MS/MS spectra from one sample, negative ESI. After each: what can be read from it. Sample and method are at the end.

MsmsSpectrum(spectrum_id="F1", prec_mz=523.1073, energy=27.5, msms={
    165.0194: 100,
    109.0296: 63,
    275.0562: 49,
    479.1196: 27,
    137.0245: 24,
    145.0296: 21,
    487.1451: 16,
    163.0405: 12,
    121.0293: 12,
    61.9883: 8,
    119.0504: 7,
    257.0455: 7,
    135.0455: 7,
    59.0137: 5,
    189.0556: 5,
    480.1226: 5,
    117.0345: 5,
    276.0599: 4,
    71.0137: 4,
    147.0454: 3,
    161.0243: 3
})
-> Candidate ion formulas, none certain: C27H23O9S- (83% of fragment height). Losses from the precursor: CO2 to 479.1196. Low-mass fragments fit 165.0194 C8H5O4-, 137.0245 C7H5O3-, 121.0293 C7H5O2-, 109.0296 C6H5O2-, 59.0137 C2H3O2-. Possible markers: 137.0245 (hydroxybenzoate).

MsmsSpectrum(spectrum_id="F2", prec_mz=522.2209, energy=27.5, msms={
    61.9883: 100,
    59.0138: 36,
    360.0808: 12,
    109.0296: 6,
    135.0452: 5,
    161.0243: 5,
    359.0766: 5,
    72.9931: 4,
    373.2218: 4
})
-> Low-mass fragments fit 109.0296 C6H5O2-, 59.0138 C2H3O2-.

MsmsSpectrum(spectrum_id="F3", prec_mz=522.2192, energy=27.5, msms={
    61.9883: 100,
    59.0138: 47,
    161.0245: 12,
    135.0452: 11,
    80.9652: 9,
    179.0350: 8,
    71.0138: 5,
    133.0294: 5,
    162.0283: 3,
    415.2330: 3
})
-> Low-mass fragments fit 71.0138 C3H3O2-, 59.0138 C2H3O2-.

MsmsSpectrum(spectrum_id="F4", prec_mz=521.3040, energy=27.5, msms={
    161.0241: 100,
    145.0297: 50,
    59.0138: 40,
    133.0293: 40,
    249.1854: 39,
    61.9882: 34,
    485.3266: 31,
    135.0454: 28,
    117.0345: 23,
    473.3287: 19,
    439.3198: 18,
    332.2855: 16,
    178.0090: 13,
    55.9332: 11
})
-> Low-mass fragments fit 117.0345 C8H5O-, 59.0138 C2H3O2-.

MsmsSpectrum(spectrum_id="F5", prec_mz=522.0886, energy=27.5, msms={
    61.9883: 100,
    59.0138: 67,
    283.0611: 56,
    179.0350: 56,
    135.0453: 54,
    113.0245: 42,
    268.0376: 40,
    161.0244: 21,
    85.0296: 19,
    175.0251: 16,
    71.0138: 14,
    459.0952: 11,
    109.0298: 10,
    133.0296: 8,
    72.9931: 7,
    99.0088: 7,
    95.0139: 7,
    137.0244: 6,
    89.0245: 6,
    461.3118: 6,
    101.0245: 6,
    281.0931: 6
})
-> Candidate ion formulas, none certain: C22H20NO14- (97% of fragment height). Under C22H20NO14-: fragments: 283.0611 C16H11O5-, 179.0350 C9H7O4-, 175.0251 C6H7O6-, 161.0244 C9H5O3-, 137.0244 C7H5O3-, 135.0453 C8H7O2-, 133.0296 C8H5O2-, 113.0245 C5H5O3-, 109.0298 C6H5O2-, 101.0245 C4H5O3-, 99.0088 C4H3O3-, 95.0139 C5H3O2-, 89.0245 C3H5O3-, 85.0296 C4H5O2-, 72.9931 C2HO3-, 71.0138 C3H3O2-, 59.0138 C2H3O2-.

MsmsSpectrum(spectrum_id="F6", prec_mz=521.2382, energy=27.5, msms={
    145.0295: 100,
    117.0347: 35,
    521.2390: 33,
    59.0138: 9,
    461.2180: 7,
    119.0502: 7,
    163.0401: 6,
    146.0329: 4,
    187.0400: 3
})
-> Tentative composition C27H37O10-.
Assigned peaks: 59.0138 C2H3O2- | 117.0347 C8H5O- | 119.0502 C8H7O- | 145.0295 C9H5O2- | 163.0401 C9H7O3- | 461.2180 C25H33O8- loss of C2H4O2 | 521.2390 precursor

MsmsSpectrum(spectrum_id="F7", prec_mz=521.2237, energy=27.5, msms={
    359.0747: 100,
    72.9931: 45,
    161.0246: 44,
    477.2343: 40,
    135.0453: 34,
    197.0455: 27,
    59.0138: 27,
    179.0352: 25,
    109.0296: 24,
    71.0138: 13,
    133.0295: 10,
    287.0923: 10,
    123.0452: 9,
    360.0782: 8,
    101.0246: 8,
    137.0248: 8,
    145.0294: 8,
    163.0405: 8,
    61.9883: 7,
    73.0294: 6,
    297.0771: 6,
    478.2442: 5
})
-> Losses from the precursor: CO2 to 477.2343. Low-mass fragments fit 123.0452 C7H7O2-, 109.0296 C6H5O2-, 101.0246 C4H5O3-, 73.0294 C3H5O2-, 72.9931 C2HO3-, 71.0138 C3H3O2-, 59.0138 C2H3O2-.

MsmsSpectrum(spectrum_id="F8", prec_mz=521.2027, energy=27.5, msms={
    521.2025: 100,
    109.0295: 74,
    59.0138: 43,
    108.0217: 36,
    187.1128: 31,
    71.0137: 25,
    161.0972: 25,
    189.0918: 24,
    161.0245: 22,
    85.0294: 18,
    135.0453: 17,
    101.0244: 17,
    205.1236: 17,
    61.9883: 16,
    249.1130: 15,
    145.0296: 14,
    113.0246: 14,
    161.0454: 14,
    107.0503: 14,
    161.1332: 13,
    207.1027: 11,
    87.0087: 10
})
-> Tentative composition C26H33O11-.
Assigned peaks: 59.0138 C2H3O2- | 71.0137 C3H3O2- | 85.0294 C4H5O2- | 87.0087 C3H3O3- | 101.0244 C4H5O3- | 107.0503 C7H7O- | 108.0217 C6H4O2-• | 109.0295 C6H5O2- | 113.0246 C5H5O3- | 135.0453 C8H7O2- | 145.0296 C9H5O2- | 161.0245 C9H5O3- | 161.0454 C6H9O5- | 161.0972 C11H13O- | 161.1332 C12H17- | 187.1128 C13H15O- | 189.0918 C12H13O2- | 205.1236 C13H17O2- | 207.1027 C12H15O3- | 249.1130 C14H17O4- | 521.2025 precursor

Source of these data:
Species named by the depositors: Perilla frutescens
Acquired on: Q Exactive
Project: Reference metabolome of Perilla frutescens, several tissues, redundant spectra removed
